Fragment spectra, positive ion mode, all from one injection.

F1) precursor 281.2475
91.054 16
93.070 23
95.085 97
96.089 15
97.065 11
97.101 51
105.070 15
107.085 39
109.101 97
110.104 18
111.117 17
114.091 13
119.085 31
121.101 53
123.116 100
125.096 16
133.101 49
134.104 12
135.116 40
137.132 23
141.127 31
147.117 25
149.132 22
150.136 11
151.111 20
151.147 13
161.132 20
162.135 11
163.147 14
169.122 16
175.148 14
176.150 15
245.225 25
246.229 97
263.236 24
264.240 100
The ion is C18H33O2+. (p = 0.99). Retention time: 15.1 min.
Annotated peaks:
- 91.054: C7H7+
- 93.070: C7H9+
- 95.085: C7H11+
- 97.065: C6H9O+
- 97.101: C7H13+
- 105.070: C8H9+
- 107.085: C8H11+
- 109.101: C8H13+
- 111.117: C8H15+
- 119.085: C9H11+
- 121.101: C9H13+
- 123.116: C9H15+
- 125.096: C8H13O+
- 133.101: C10H13+
- 135.116: C10H15+
- 137.132: C10H17+
- 141.127: C9H17O+
- 147.117: C11H15+
- 149.132: C11H17+
- 151.111: C10H15O+
- 151.147: C11H19+
- 163.147: C12H19+
- 169.122: C10H17O2+
- 245.225: C18H29+ (loss of 2 H2O)
- 263.236: C18H31O+ (loss of H2O)

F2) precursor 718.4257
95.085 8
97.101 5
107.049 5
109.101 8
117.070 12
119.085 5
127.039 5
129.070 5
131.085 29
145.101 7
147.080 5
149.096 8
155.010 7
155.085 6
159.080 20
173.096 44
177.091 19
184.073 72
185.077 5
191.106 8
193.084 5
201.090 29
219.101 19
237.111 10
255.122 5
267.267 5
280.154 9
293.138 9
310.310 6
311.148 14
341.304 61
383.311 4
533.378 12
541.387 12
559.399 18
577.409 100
Ion formula probably C36H65NO11P+. Class: Glycerophospholipids. (p = 0.89). Retention time: 22.1 min.
Annotated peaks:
- 95.085: C7H11+
- 97.101: C7H13+
- 107.049: C7H7O+
- 109.101: C8H13+
- 117.070: C9H9+
- 119.085: C9H11+
- 127.039: C6H7O3+
- 129.070: C10H9+
- 131.085: C10H11+
- 145.101: C11H13+
- 147.080: C10H11O+
- 149.096: C10H13O+
- 155.010: C3H8O5P+
- 155.085: C12H11+
- 159.080: C11H11O+
- 173.096: C12H13O+
- 177.091: C11H13O2+
- 184.073: C5H15NO4P+
- 191.106: C12H15O2+
- 201.090: C13H13O2+
- 219.101: C13H15O3+
- 237.111: C13H17O4+
- 255.122: C13H19O5+
- 267.267: C18H35O+
- 280.154: C15H22NO4+
- 293.138: C16H21O5+
- 310.310: C20H40NO+
- 311.148: C16H23O6+
- 341.304: C21H41O3+
- 577.409: C34H57O7+

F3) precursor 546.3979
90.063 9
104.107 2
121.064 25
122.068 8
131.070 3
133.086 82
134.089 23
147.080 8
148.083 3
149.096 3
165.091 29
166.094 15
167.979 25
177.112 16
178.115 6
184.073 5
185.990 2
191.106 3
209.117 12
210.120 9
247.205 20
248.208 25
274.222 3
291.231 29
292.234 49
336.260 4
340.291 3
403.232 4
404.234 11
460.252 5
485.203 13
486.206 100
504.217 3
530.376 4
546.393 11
C29H56NO8+; most likely C29H52O8 as [M+NH4]+. No structure assigned. Some main peaks are unassigned, so the spectrum may be mixed. Retention time: 16.1 min.

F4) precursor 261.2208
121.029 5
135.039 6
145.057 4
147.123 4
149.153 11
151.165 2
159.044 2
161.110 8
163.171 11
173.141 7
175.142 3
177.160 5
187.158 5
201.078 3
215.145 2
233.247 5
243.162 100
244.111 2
Ion formula probably C18H29O+. This scan alone may not settle the call. Some main peaks are unassigned, so the spectrum may be mixed. Retention time: 18.6 min.

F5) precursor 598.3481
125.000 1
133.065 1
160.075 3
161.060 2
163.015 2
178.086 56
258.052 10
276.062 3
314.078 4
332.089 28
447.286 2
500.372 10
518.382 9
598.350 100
Precursor loses HPO3 to 518.382, H3PO4 to 500.372. Formula candidates: C31H53NO8P+ (score 0.58, explains 98%). Assuming C31H53NO8P+: fragment formulas: 518.382 C31H52NO5+, 500.372 C31H50NO4+, 332.089 C13H19NO7P+, 314.078 C13H17NO6P+, 276.062 C10H15NO6P+, 258.052 C10H13NO5P+, 178.086 C10H12NO2+, 160.075 C10H10NO+. Retention time: 23.3 min.

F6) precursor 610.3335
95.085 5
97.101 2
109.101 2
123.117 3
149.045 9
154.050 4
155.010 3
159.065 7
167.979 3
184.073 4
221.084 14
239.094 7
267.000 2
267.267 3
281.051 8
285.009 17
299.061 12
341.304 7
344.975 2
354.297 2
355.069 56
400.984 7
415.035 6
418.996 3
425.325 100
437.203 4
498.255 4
Reads as siloxane background ion. (p = 0.95). Retention time: 20.4 min.

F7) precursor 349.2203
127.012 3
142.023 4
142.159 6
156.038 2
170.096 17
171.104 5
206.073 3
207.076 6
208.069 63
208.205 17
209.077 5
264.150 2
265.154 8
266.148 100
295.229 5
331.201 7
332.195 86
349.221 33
Precursor loses NH3 to 332.195. Low-mass fragments fit 142.159 C9H20N+. Formula candidates: C16H30N4NaO3+ (score 0.09, explains 80%). Retention time: 19.5 min.

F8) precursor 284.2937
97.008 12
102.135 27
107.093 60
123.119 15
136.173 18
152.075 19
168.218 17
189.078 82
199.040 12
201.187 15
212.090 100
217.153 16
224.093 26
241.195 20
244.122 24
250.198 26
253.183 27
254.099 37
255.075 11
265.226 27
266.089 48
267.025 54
Ion formula probably C18H38NO+. Retention time: 19.9 min.

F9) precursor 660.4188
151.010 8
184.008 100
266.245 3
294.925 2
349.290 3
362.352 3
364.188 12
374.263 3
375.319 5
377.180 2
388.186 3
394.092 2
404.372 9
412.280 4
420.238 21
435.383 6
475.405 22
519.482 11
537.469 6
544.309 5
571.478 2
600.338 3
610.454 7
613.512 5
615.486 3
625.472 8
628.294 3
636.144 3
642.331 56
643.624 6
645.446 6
Ion formula probably C34H63NO9P+. This scan alone may not settle the call. Retention time: 20.9 min.

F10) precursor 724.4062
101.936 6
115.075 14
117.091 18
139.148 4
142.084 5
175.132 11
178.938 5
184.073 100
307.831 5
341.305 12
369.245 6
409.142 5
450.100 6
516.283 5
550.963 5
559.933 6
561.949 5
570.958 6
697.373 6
Low-mass fragments fit 117.091 C6H13O2+, 115.075 C6H11O2+. Retention time: 22.5 min.

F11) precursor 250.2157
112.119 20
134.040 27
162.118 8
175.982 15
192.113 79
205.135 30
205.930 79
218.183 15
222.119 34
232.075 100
Ion formula probably C16H28NO+. This scan alone may not settle the call. Retention time: 17.2 min.

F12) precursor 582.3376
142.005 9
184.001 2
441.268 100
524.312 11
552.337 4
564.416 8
The ion is C27H53NO10P+. This scan alone may not settle the call. Retention time: 19.9 min.

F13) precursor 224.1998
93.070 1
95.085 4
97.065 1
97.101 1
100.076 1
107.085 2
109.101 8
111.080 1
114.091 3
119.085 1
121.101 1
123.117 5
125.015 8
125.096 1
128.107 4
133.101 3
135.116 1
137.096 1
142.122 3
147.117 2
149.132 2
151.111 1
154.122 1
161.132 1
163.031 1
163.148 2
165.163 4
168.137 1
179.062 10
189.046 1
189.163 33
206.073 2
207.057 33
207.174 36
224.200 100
Ion formula probably C14H26NO+. (p = 0.70). Retention time: 21.9 min.
Annotated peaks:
- 95.085: C7H11+
- 97.101: C7H13+
- 107.085: C8H11+
- 109.101: C8H13+
- 111.080: C7H11O+
- 114.091: C6H12NO+
- 123.117: C9H15+
- 128.107: C7H14NO+ (loss of C7H12)
- 142.122: C8H16NO+ (loss of C6H10)
- 147.117: C11H15+ (loss of C3H11NO)
- 149.132: C11H17+ (loss of C3H9NO)
- 161.132: C12H17+ (loss of C2H9NO)
- 163.148: C12H19+ (loss of C2H7NO)
- 165.163: C12H21+ (loss of C2H5NO)
- 189.163: C14H21+ (loss of H2O + NH3)
- 207.174: C14H23O+ (loss of NH3)
- 224.200: precursor

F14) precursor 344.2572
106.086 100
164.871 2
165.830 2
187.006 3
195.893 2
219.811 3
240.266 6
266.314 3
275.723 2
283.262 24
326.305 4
Low-mass fragments fit 106.086 C4H12NO2+. Formula candidates: C22H34NO2+ (score 0.09, explains 30%). Retention time: 20.3 min.

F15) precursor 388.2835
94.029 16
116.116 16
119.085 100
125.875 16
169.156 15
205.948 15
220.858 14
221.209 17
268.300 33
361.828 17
Ion formula probably C24H38NO3+. Retention time: 20.5 min.

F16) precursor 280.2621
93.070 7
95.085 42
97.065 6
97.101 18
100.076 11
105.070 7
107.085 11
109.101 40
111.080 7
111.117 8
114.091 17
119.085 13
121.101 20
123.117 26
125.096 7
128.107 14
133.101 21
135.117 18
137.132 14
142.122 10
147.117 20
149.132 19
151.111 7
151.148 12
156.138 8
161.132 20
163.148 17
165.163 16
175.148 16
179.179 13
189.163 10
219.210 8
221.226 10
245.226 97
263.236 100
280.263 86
C18H34NO+; most likely C18H33NO as [M+H]+. No structure assigned. (p = 0.87). Retention time: 15.3 min.
Annotated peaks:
- 93.070: C7H9+
- 95.085: C7H11+
- 97.065: C6H9O+
- 97.101: C7H13+
- 100.076: C5H10NO+
- 105.070: C8H9+
- 107.085: C8H11+
- 109.101: C8H13+
- 111.080: C7H11O+
- 111.117: C8H15+
- 114.091: C6H12NO+
- 119.085: C9H11+
- 121.101: C9H13+
- 123.117: C9H15+
- 125.096: C8H13O+
- 128.107: C7H14NO+
- 133.101: C10H13+
- 135.117: C10H15+
- 137.132: C10H17+
- 142.122: C8H16NO+
- 147.117: C11H15+
- 149.132: C11H17+
- 151.111: C10H15O+
- 151.148: C11H19+
- 156.138: C9H18NO+
- 163.148: C12H19+
- 165.163: C12H21+
- 179.179: C13H23+
- 219.210: C16H27+ (loss of C2H7NO)
- 221.226: C16H29+ (loss of C2H5NO)
- 245.226: C18H29+ (loss of H2O + NH3)
- 263.236: C18H31O+ (loss of NH3)
- 280.263: precursor

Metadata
Species: Mus musculus
Mass spectrometer: LTQ Orbitrap Velos
Study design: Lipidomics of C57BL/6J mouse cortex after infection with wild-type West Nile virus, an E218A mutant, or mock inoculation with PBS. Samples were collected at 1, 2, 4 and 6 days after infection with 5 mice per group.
Run details: time: 1 days; strain: C57BL/6J; method: LC-MS/MS lipidomics, positive mode, C18 150 mm; treatment: West Nile virus E218A mutant; material: brain cortex; extract: MPLEx chloroform/methanol, lipid phase
Dataset: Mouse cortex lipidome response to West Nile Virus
